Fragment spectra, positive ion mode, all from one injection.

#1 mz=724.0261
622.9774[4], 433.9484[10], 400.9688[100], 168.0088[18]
Candidate ion formulas, none certain: C25H19NNaO23+ (score 0.09, explains 94%). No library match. Elutes at 227 s.

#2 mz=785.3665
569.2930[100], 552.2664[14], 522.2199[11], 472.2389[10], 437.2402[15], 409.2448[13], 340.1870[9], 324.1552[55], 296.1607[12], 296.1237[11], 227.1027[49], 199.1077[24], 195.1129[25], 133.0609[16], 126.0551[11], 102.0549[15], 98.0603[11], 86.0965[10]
Likely formula C33H52N8O14 ([M+H]+, ion C33H53N8O14+). Elutes at 107 s.

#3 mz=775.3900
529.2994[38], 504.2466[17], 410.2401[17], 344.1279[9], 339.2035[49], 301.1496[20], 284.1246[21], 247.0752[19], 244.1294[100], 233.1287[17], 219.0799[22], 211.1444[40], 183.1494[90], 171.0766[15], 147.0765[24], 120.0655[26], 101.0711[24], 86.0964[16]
By mass alone: 171.0766 C7H11N2O3+, 147.0765 C5H11N2O3+, 120.0655 C4H10NO3+, 101.0711 C4H9N2O+, 86.0964 C5H12N+. Formula: undetermined. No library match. Elutes at 123 s.

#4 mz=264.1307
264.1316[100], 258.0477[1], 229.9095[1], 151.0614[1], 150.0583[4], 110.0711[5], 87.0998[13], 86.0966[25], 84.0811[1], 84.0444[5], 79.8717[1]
By mass alone: 110.0711 C5H8N3+, 86.0966 C5H12N+, 84.0811 C5H10N+, 84.0444 C4H6NO+. Formula: undetermined. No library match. Elutes at 77 s.

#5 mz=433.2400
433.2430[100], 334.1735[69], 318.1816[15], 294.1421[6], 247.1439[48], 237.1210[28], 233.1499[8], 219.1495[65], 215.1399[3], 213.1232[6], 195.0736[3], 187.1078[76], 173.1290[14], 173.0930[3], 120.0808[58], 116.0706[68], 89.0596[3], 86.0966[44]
Likely formula C19H34N4O5S ([M+H]+, ion C19H35N4O5S+). The selected precursor is its M+2 isotope peak. Elutes at 126 s.

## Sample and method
Listed for the study as a whole: Pseudomonas, Bacillus
Acquired on: Q Exactive
Time: 24 hours
Dataset: Pseud Bac timecourse
MassIVE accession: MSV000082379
